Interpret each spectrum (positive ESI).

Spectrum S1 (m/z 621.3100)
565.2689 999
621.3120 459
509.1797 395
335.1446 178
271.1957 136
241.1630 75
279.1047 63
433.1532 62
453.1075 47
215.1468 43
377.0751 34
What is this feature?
The ion is C33H51O7P2+. A better scan would help confirm this. Some main peaks are unassigned, so the spectrum may be mixed. RT 12.8 min.

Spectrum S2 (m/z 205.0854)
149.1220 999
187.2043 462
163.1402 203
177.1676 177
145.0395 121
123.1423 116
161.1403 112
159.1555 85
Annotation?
Ion formula probably C12H13O3+. Some main peaks are unassigned, so the spectrum may be mixed. RT 12.7 min.

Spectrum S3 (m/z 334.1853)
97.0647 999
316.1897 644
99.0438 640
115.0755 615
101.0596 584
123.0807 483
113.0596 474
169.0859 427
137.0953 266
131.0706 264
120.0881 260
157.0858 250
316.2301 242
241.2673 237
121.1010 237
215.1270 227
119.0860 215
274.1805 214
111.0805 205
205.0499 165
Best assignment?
Ion C15H28NO7+, likely [M+NH4]+ of C15H24O7; structure open. A better scan would help confirm this. RT 12.7 min.
Fragment ions: 97.0647 C6H9O+ | 99.0438 C5H7O2+ | 101.0596 C5H9O2+ | 111.0805 C7H11O+ | 113.0596 C6H9O2+ | 115.0755 C6H11O2+ | 119.0860 C9H11+ | 121.1010 C9H13+ | 123.0807 C8H11O+ | 131.0706 C6H11O3+ | 137.0953 C9H13O+ | 157.0858 C8H13O3+ | 169.0859 C9H13O3+ | 215.1270 C11H19O4+

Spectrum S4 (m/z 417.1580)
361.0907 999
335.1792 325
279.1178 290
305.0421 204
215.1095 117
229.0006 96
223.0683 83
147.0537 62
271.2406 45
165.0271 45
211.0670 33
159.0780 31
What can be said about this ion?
Ion formula probably C19H31O6P2+. A better scan would help confirm this. Some main peaks are unassigned, so the spectrum may be mixed. RT 12.9 min.

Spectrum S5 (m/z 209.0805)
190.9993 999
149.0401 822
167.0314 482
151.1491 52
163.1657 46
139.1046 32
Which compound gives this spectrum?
Ion formula probably C11H13O4+. A better scan would help confirm this. Some main peaks are unassigned, so the spectrum may be mixed. RT 12.9 min.

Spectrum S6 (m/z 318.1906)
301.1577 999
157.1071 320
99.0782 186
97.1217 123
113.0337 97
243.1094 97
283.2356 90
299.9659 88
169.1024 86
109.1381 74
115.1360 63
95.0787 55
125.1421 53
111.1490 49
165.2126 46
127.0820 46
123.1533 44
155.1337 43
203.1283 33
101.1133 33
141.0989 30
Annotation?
The ion is C15H28NO6+. A better scan would help confirm this. Some main peaks are unassigned, so the spectrum may be mixed. RT 12.8 min.

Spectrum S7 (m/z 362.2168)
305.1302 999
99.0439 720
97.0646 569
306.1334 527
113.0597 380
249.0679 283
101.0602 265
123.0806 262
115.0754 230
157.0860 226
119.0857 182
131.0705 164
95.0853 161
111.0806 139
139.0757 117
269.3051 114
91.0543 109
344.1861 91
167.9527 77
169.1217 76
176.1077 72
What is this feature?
Ion C17H32NO7+, likely [M+NH4]+ of C17H28O7; structure open. A better scan would help confirm this. RT 12.8 min.
Fragment ions: 91.0543 C7H7+ | 95.0853 C7H11+ | 97.0646 C6H9O+ | 99.0439 C5H7O2+ | 101.0602 C5H9O2+ | 111.0806 C7H11O+ | 113.0597 C6H9O2+ | 115.0754 C6H11O2+ | 119.0857 C9H11+ | 123.0806 C8H11O+ | 131.0705 C6H11O3+ | 139.0757 C8H11O2+ | 157.0860 C8H13O3+ | 169.1217 C10H17O2+ | 176.1077 C11H14NO+

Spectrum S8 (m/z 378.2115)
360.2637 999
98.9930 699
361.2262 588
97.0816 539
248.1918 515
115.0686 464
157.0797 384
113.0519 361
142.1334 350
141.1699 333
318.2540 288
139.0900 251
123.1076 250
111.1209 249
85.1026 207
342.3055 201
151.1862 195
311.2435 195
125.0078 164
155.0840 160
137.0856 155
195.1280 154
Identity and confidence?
By mass alone: 142.1334 C7H16N3+. RT 12.8 min.

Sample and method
Species: Homo sapiens
Mass spectrometer: LTQ Orbitrap Velos
Material: hepatocarcinoma cell line cells
Method: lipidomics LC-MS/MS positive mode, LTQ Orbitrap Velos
Time: 48 h
Extract: chloroform/methanol lipid phase (MPLEx)
Treatment: mock infection (no virus)
Project: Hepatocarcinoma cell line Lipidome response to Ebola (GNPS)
